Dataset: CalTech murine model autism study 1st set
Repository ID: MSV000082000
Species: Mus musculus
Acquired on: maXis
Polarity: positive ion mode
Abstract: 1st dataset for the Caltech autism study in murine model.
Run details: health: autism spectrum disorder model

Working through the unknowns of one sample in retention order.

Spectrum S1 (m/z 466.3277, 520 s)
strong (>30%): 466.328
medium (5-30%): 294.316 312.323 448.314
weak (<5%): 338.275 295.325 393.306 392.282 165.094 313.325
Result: The ion is C23H49NO6P+.

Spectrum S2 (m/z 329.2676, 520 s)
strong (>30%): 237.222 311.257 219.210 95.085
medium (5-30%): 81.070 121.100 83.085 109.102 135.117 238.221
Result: The ion is C19H37O4+.

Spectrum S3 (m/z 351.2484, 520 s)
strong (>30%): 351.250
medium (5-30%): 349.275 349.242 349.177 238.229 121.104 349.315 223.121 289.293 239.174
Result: Ion formula probably C19H36NaO4+. This ion alone may not settle the call.

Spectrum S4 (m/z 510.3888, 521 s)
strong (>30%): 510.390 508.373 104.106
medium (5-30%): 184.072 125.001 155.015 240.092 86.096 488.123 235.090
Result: Ion formula probably C26H57NO6P+.

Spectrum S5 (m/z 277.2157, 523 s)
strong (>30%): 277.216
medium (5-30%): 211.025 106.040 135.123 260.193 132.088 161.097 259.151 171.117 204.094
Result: The ion is C18H29O2+. This scan alone may not settle the call.

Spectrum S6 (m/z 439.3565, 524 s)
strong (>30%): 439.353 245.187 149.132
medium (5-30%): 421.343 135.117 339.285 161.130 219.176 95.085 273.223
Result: The ion is C30H47O2+.
Peak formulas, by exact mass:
  95.085: C7H11+
  135.117: C10H15+
  149.132: C11H17+
  421.343: C30H45O+ (loss of H2O)
  439.353: C30H47O2+ precursor

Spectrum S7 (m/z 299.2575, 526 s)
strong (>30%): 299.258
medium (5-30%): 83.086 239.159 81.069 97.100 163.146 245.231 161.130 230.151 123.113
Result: The ion is C18H35O3+.

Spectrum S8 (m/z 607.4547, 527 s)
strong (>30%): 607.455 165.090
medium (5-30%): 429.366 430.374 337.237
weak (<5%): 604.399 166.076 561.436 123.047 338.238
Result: Ion formula probably C36H63O7+.
Peak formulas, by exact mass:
  165.090: C10H13O2+
  337.237: C20H33O4+
  607.455: C36H63O7+ precursor

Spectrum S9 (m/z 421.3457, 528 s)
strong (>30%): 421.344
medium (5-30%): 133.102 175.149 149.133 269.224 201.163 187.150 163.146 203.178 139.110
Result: Ion formula probably C30H45O+.

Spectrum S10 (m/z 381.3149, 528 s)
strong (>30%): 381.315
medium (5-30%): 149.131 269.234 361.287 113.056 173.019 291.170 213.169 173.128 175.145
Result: Ion formula probably C27H41O+. This scan alone may not settle the call.

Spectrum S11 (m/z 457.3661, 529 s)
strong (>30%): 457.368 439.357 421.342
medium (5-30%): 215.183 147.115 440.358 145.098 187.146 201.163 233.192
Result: The ion is C30H49O3+. Much of the strong signal is not assigned to this ion.

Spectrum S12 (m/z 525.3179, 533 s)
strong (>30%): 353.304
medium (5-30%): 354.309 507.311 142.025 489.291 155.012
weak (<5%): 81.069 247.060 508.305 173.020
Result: Ion formula probably C25H50O9P+. This scan alone may not settle the call.
Peak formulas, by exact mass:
  142.025: C6H6O4+•
  353.304: C22H41O3+

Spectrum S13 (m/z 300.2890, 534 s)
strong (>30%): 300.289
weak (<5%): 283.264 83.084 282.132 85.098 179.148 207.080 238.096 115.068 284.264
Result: The ion is C18H38NO2+.

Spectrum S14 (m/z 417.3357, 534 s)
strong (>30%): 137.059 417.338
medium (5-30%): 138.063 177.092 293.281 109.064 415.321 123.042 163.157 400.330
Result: Ranked ion formulas (unconfirmed): C27H45O3+ (score 0.56, explains 39%). If C27H45O3+: fragments: 137.059 C8H9O2+, 109.064 C7H9O+.

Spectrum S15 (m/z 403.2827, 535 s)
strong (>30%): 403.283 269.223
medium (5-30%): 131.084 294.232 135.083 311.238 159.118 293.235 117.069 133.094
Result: Ion formula probably C25H39O4+.

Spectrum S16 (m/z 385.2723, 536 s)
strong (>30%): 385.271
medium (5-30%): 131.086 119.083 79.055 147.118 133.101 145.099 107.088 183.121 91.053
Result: Ion formula probably C25H37O3+. This scan alone may not settle the call.

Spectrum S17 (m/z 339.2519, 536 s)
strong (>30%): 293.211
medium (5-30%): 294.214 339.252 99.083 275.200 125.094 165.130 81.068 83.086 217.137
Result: Likely formula C20H34O4 ([M+H]+, ion C20H35O4+).
Peak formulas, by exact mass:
  275.200: C18H27O2+ (loss of C2H8O2)
  293.211: C18H29O3+ (loss of C2H6O)
  339.252: C20H35O4+ precursor

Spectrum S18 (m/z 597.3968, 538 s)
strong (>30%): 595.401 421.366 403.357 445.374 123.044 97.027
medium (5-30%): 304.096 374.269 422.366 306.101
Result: Mass differences fit C6H8O6 to 421.366. Low-mass fragments fit 123.044 C7H7O2+.

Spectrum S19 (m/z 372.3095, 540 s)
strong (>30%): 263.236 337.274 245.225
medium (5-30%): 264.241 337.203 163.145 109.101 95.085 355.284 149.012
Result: Likely formula C21H38O4 ([M+NH4]+, ion C21H42NO4+).
Peak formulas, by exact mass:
  95.085: C7H11+
  109.101: C8H13+
  245.225: C18H29+
  263.236: C18H31O+
  337.274: C21H37O3+ (loss of H2O + NH3)
  355.284: C21H39O4+ (loss of NH3)

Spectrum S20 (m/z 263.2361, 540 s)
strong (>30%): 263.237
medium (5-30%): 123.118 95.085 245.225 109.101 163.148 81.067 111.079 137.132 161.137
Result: The ion is C18H31O+. Possibly formed in the source.

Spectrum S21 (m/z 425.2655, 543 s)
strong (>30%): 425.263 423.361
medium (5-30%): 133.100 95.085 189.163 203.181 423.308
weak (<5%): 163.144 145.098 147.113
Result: Ion formula probably C25H38NaO4+.

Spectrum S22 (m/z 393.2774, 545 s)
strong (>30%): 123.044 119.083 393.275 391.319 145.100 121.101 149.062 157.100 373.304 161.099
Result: Ion formula probably C27H37O2+. This scan alone may not settle the call. Much of the strong signal is not assigned to this ion.

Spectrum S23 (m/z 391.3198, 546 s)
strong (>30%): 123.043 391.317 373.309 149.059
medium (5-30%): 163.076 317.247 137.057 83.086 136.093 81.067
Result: Mass differences fit H2O to 373.309.

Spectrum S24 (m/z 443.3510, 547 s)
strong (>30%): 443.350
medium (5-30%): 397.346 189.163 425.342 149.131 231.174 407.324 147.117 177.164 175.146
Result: Likely formula C29H46O3 ([M+H]+, ion C29H47O3+).
Peak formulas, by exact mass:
  147.117: C11H15+
  177.164: C13H21+
  189.163: C14H21+
  231.174: C16H23O+
  397.346: C28H45O+ (loss of CH2O2)
  425.342: C29H45O2+ (loss of H2O)
  443.350: C29H47O3+ precursor

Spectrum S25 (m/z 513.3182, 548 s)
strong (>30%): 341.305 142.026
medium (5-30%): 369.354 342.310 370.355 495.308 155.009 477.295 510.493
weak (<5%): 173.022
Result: Tentatively the lipid LPG 18:0 (C24H49O9P, [M+H]+).
Peak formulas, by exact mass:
  142.026: C6H6O4+•
  155.009: C3H8O5P+
  341.305: C21H41O3+
  477.295: C24H46O7P+ (loss of 2 H2O)
  495.308: C24H48O8P+ (loss of H2O)

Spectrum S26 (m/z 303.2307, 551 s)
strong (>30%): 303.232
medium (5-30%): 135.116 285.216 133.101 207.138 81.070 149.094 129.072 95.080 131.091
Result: The ion is C20H31O2+.

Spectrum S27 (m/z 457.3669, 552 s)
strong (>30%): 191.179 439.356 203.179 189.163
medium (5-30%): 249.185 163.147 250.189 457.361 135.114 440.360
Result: Tentatively Oleanolic acid, CC1(C)CCC2(C(=O)O)CCC3(C)C(=CCC4C5(C)CCC(O)C(C)(C)C5CCC43C)C2C1 or a related isomer (C30H48O3, [M+H]+). Class: Prenol lipids.
Structure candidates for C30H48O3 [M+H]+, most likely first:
  0.20 Oleanolic acid, CC1(C)CCC2(C(=O)O)CCC3(C)C(=CCC4C5(C)CCC(O)C(C)(C)C5CCC43C)C2C1
  0.12 Ursolic acid, CC1CCC2(C(=O)O)CCC3(C)C(=CCC4C5(C)CCC(O)C(C)(C)C5CCC43C)C2C1C
  0.07 Katonic acid, CC1(C(=O)O)CCC2(C)CCC3(C)C(=CCC4C5(C)CCC(O)C(C)(C)C5CCC43C)C2C1
  0.05 Ursolic acid (Malol), CC1CC(C(=O)O)C2CCC3(C)C(=CCC4C5(C)CCC(O)C(C)(C)C5CCC43C)C2C1C
  0.05 Oleanolic Acid (Caryophyllin), CC1(C)CC(C(=O)O)C2CCC3(C)C(=CCC4C5(C)CCC(O)C(C)(C)C5CCC43C)C2C1
  0.51 not listed
Peak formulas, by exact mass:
  189.163: C14H21+
  191.179: C14H23+
  203.179: C15H23+
  249.185: C16H25O2+
  439.356: C30H47O2+ (loss of H2O)
  457.361: C30H49O3+ precursor

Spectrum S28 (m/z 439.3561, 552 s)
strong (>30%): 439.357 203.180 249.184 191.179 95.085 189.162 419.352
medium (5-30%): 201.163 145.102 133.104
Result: The ion is C30H47O2+.

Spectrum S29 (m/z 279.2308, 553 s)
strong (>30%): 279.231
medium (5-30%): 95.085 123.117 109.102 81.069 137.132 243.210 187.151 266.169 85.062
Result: The ion is C18H31O2+. Class: Fatty Acyls.
Peak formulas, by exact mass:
  81.069: C6H9+
  95.085: C7H11+
  109.102: C8H13+
  123.117: C9H15+
  137.132: C10H17+
  243.210: C18H27+ (loss of 2 H2O)
  279.231: C18H31O2+ precursor

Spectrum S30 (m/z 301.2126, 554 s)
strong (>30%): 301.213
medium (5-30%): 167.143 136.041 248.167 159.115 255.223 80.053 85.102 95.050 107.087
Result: The ion is C18H30NaO2+. This ion alone may not settle the call.

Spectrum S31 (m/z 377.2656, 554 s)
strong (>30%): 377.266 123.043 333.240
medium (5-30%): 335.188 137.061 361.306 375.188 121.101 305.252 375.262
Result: Tentatively the lipid MG 18:2 (C21H38O4, [M+Na]+).

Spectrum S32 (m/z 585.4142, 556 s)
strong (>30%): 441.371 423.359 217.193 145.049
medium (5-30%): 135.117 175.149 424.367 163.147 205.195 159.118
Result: Ion formula probably C36H57O6+.
Peak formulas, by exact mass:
  135.117: C10H15+
  145.049: C6H9O4+
  163.147: C12H19+
  205.195: C15H25+
  217.193: C16H25+
  423.359: C30H47O+
  424.367: C30H48O+•
  441.371: C30H49O2+

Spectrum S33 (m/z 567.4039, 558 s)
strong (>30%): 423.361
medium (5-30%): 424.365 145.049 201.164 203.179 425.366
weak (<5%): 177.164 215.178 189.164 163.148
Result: Ion formula probably C36H55O5+. Class: Prenol lipids.
Structure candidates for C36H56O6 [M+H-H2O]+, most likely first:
  0.14 CC1=C(O)C(=O)CC(OC2CC(C)(C)CC3C4=CCC5C6(C)CCC(O)C(C)(CO)C6CCC5(C)C4(C)CCC23C)O1
  0.86 not listed
Peak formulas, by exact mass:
  145.049: C6H9O4+
  177.164: C13H21+
  201.164: C15H21+
  203.179: C15H23+
  423.361: C30H47O+

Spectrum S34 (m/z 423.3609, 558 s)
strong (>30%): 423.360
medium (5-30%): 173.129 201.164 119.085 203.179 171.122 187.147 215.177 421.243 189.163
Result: Ion formula probably C30H47O+.
